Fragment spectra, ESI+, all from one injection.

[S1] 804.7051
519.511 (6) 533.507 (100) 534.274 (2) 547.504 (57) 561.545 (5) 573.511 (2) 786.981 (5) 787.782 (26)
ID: Tentative composition C50H94NO6+. It comes off at 1591 s.

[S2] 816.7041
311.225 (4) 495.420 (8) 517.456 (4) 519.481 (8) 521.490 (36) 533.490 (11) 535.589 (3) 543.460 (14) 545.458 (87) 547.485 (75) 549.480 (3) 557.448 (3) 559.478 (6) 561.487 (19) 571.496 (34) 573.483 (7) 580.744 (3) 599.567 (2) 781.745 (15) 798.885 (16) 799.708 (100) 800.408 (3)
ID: Tentative composition C51H94NO6+. It comes off at 1592 s.

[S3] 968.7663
269.185 (4) 287.183 (3) 361.249 (12) 623.557 (3) 647.510 (100)[C39H69NO6+•] 648.253 (2) 649.543 (7) 933.806 (3) 951.727 (34)
ID: Tentative composition C63H102NO6+. This scan alone may not settle the call. It comes off at 1597 s.

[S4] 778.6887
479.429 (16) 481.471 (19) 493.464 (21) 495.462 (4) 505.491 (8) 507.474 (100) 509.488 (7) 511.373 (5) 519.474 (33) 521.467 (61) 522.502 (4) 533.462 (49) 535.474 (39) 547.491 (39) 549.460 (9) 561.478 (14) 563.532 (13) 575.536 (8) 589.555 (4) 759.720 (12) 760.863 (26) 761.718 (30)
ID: Ion formula C48H92NO6+; adduct and structure open. It comes off at 1597 s.

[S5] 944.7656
285.159 (3) 287.217 (3) 337.251 (4) 339.262 (3) 485.476 (3) 597.550 (8) 599.554 (16)[C44H71+] 611.543 (2) 619.564 (4) 621.526 (19)[C45H67N+•] 623.546 (76) 624.375 (3) 625.552 (73)[C42H73O3+] 627.547 (5)[C45H71O+] 645.510 (8) 647.559 (13)[C41H75O5+] 649.525 (14)[C39H71NO6+•] 909.794 (11) 912.911 (3) 925.925 (3) 927.085 (27) 927.815 (100)
ID: Tentative composition C61H102NO6+. Likely class: Glycerolipids. It comes off at 1603 s.

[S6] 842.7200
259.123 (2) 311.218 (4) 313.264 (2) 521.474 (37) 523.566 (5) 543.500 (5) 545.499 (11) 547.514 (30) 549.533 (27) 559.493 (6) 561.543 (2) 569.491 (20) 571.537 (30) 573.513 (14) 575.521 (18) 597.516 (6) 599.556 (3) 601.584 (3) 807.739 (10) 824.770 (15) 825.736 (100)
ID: Tentative composition C53H96NO6+. It comes off at 1606 s.

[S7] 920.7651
595.518 (14) 597.545 (13)[C37H73O5+] 598.553 (3) 599.573 (9)[C41H75O2+] 623.542 (18) 625.522 (31) 627.596 (4) 649.618 (3) 885.734 (8)[C59H97O5+ loss of H2O + NH3] 903.111 (13) 903.764 (100)[C59H101NO5+•]
ID: Tentative composition C59H102NO6+. It comes off at 1606 s.

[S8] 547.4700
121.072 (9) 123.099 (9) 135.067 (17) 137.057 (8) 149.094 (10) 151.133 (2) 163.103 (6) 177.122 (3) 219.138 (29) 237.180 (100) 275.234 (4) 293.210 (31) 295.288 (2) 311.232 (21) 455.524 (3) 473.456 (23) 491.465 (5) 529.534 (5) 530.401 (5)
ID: Tentative composition C35H63O4+. It comes off at 1608 s.

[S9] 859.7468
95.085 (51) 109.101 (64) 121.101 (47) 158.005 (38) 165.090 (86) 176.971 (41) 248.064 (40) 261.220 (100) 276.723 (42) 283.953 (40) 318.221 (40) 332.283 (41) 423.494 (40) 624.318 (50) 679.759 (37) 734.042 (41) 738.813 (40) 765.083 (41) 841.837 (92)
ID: Tentative composition C53H99N2O6+. Another ion of the same compound would help confirm this. It comes off at 1609 s.

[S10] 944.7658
269.244 (3) 285.204 (2) 287.255 (3) 337.197 (7) 339.266 (8)[C24H35O+] 597.610 (2) 599.563 (2) 621.540 (3) 623.512 (100)[C37H69NO6+•] 625.524 (35) 627.623 (3) 645.604 (6) 647.546 (8) 909.793 (4) 926.973 (6) 927.781 (47)
ID: Ion formula C61H102NO6+; adduct and structure open. This scan alone may not settle the call. It comes off at 1611 s.

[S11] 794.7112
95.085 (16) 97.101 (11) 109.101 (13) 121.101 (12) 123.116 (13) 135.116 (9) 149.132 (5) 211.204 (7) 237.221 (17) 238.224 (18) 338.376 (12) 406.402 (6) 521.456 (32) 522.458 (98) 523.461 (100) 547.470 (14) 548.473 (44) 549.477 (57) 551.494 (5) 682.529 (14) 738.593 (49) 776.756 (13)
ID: Ion formula C49H94NO6+; adduct and structure open. The selected precursor is its M+2 isotope peak. It comes off at 1611 s.

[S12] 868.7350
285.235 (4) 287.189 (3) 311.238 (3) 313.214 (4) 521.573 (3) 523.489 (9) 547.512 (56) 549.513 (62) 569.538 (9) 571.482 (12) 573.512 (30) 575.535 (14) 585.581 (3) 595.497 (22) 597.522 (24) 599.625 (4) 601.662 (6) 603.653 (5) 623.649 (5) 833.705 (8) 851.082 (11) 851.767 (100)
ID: Tentative composition C55H98NO6+. It comes off at 1613 s.

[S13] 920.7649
287.179 (3) 337.259 (4) 595.515 (3) 597.563 (9) 599.517 (93)[C43H67O+] 600.500 (2) 601.530 (8)[C43H69O+] 621.532 (4) 623.559 (32)[C39H75O5+] 625.533 (11) 627.567 (2) 649.549 (4) 885.797 (9) 903.714 (100)
ID: Tentative composition C59H102NO6+. It comes off at 1615 s.

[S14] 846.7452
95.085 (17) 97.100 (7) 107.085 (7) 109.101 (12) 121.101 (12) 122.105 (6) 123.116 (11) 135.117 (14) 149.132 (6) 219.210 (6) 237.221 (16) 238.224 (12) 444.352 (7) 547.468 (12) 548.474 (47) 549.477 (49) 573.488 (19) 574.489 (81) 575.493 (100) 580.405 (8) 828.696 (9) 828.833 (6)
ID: Tentative composition C53H98NO6+. The selected precursor is its M+2 isotope peak. It comes off at 1615 s.

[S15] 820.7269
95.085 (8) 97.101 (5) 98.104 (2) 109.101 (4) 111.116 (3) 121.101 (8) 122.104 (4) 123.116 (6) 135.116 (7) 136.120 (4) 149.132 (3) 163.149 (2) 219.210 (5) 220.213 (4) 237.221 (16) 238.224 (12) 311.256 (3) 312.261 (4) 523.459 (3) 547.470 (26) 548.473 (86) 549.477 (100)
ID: Fragments with one fitting formula: 135.116 C10H15+, 123.116 C9H15+, 121.101 C9H13+, 97.101 C7H13+, 95.085 C7H11+. It comes off at 1616 s.

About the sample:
Source given for the study: soil microbial community
Acquired on: LTQ Orbitrap Velos Pro
Sample metadata: treatment: rewetting with water to 19% gravimetric water; method: LC-MS/MS positive mode, reversed-phase lipidomics; time: 10 min after wet-up; material: arid grassland soil
Project: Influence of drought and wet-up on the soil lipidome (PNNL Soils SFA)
